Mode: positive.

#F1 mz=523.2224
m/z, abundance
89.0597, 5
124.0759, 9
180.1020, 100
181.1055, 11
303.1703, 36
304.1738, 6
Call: Fragments with one fitting formula: 124.0759 C7H10NO+. Tentative formulas, best first: C24H35N4O7S+, score 0.18; C18H36N4NaO12+, score 0.16. Observed at 3.2 min.

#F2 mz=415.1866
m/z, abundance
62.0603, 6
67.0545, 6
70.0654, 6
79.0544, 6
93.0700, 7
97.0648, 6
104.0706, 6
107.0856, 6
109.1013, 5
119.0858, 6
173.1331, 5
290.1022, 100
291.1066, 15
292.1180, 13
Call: Best ion formula, uncertain: C22H27N2O6+. Observed at 3.5 min.
Fragment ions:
292.1180 = C15H18NO5+
290.1022 = C15H16NO5+
173.1331 = C13H17+
119.0858 = C9H11+
109.1013 = C8H13+
107.0856 = C8H11+
104.0706 = C4H10NO2+
97.0648 = C6H9O+
93.0700 = C7H9+
79.0544 = C6H7+
70.0654 = C4H8N+
67.0545 = C5H7+
62.0603 = C2H8NO+

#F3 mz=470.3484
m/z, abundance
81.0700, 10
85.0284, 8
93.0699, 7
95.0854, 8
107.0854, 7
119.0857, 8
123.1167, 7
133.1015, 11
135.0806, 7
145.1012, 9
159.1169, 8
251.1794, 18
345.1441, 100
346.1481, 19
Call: Best ion formula, uncertain: C26H48NO6+. This scan alone may not settle the call. Some main peaks are unassigned, so the spectrum may be mixed. Observed at 3.6 min.

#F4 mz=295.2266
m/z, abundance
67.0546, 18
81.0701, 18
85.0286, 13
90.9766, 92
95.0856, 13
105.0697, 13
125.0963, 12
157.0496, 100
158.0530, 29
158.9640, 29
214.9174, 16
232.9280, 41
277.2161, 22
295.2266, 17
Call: Best ion formula, uncertain: C18H31O3+. Some main peaks are unassigned, so the spectrum may be mixed. Observed at 3.6 min.

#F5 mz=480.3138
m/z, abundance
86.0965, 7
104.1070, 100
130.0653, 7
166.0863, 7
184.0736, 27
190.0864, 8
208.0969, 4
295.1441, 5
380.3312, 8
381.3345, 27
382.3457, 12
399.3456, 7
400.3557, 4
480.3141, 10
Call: Tentative formulas, best first: C27H46NO4S+, score 0.76. The first would be C27H45NO4S as [M+H]+. Assuming C27H46NO4S+: assigned ions: 382.3457 C27H44N+, 380.3312 C27H42N+, 208.0969 C11H14NO3+, 190.0864 C11H12NO2+, 166.0863 C9H12NO2+, 130.0653 C9H8N+, 104.1070 C5H14NO+, 86.0965 C5H12N+. Observed at 3.7 min.

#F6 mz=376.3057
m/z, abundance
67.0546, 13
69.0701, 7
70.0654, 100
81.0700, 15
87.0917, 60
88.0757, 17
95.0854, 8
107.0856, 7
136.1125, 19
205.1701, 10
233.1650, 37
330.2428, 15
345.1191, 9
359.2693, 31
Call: Fragments with one fitting formula: 136.1125 C9H14N+, 107.0856 C8H11+, 95.0854 C7H11+, 88.0757 C4H10NO+, 87.0917 C4H11N2+, 81.0700 C6H9+, 70.0654 C4H8N+, 69.0701 C5H9+, 67.0546 C5H7+. Observed at 3.9 min.

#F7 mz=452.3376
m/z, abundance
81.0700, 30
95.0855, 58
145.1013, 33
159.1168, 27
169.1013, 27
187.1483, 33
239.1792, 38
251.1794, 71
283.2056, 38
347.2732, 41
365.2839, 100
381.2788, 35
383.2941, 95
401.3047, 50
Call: Best ion formula, uncertain: C26H46NO5+. Observed at 3.9 min.
Fragment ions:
381.2788 = C26H37O2+
239.1792 = C18H23+
187.1483 = C14H19+
169.1013 = C13H13+
159.1168 = C12H15+
145.1013 = C11H13+
95.0855 = C7H11+
81.0700 = C6H9+

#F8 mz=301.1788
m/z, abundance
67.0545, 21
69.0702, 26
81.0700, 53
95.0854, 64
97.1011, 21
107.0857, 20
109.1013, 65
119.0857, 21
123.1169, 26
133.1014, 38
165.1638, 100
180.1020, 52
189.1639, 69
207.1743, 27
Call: Best ion formula, uncertain: C19H25O3+. Another ion of the same compound would help confirm this. Observed at 4.4 min.
Fragment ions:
189.1639 = C14H21+
165.1638 = C12H21+
133.1014 = C10H13+
123.1169 = C9H15+
119.0857 = C9H11+
109.1013 = C8H13+
107.0857 = C8H11+
97.1011 = C7H13+
95.0854 = C7H11+
81.0700 = C6H9+
69.0702 = C5H9+
67.0545 = C5H7+

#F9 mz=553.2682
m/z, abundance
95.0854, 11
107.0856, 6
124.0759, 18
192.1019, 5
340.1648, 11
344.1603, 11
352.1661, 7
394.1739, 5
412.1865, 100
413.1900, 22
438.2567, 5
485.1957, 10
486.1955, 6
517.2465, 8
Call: Fragments with one fitting formula: 124.0759 C7H10NO+, 107.0856 C8H11+, 95.0854 C7H11+. Observed at 4.7 min.

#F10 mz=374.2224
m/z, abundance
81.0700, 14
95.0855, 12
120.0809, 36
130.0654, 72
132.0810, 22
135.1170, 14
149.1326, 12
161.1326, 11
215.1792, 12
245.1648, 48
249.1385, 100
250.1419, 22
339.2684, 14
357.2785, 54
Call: Likely formula C24H27N3O ([M+H]+, ion C24H28N3O+). Observed at 5.0 min.
Fragment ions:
249.1385 = C17H17N2+
245.1648 = C15H21N2O+
215.1792 = C16H23+
161.1326 = C12H17+
149.1326 = C11H17+
135.1170 = C10H15+
132.0810 = C9H10N+
130.0654 = C9H8N+
120.0809 = C8H10N+
95.0855 = C7H11+
81.0700 = C6H9+

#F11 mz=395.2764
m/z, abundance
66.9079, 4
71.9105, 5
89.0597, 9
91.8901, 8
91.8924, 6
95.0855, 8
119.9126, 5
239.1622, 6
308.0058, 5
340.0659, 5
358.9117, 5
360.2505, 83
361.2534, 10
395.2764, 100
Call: Fragments with one fitting formula: 95.0855 C7H11+, 89.0597 C4H9O2+. Observed at 5.2 min.

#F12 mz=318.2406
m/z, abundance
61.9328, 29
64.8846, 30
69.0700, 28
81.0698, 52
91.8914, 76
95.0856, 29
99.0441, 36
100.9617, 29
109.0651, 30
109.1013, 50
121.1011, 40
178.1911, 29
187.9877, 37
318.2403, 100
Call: The ion is C18H33NNaO2+. Another ion of the same compound would help confirm this. Observed at 5.3 min.

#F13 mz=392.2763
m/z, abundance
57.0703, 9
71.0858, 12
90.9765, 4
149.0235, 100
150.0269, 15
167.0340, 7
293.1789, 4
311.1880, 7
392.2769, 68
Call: Fragments with one fitting formula: 71.0858 C5H11+, 57.0703 C4H9+. Observed at 5.5 min.

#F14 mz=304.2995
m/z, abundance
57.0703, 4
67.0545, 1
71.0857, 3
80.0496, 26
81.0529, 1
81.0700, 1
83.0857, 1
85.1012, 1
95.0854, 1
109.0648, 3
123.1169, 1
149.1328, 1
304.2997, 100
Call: [M]+ of C21H38N; probably Cetylpyridinium, CCCCCCCCCCCCCCCC[n+]1ccccc1 or a near isomer. Likely class: Pyridines and derivatives. This scan alone may not settle the call. Observed at 5.6 min.
Chance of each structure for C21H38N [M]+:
Cetylpyridinium, CCCCCCCCCCCCCCCC[n+]1ccccc1: 0.87
other: 0.13
Fragment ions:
304.2997 = precursor
149.1328 = C11H17+
123.1169 = C9H15+
95.0854 = C7H11+
85.1012 = C6H13+
83.0857 = C6H11+
81.0700 = C6H9+
80.0496 = C5H6N+
71.0857 = C5H11+
67.0545 = C5H7+
57.0703 = C4H9+

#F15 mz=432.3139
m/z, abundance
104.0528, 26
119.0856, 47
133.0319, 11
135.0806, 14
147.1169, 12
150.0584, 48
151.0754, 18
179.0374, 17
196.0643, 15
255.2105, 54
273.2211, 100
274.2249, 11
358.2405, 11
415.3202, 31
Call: Likely formula C23H45NO4S ([M+H]+, ion C23H46NO4S+). Likely class: Carboxylic acids and derivatives. Observed at 5.8 min.
Fragment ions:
358.2405 = C19H36NO3S+
196.0643 = C6H14NO4S+
179.0374 = C6H11O4S+
151.0754 = C9H11O2+
150.0584 = C5H12NO2S+
147.1169 = C11H15+
135.0806 = C9H11O+
133.0319 = C5H9O2S+
119.0856 = C9H11+
104.0528 = C4H10NS+

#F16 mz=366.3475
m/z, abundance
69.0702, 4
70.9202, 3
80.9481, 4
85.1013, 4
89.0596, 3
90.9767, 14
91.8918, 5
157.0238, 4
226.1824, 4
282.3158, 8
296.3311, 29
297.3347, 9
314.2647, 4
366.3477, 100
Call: Fragments with one fitting formula: 89.0596 C4H9O2+, 85.1013 C6H13+, 69.0702 C5H9+. Observed at 6.0 min.

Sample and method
Sample origin: Homo sapiens
MS platform: Q Exactive
Study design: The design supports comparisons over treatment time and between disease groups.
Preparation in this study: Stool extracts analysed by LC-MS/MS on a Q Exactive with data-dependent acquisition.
Material: feces
Clinical group: Crohn's disease
Time: week 4
Study: Untargeted Metabolomics Samples UCSD
Keywords: untargeted metabolomics, LCMS
Accession: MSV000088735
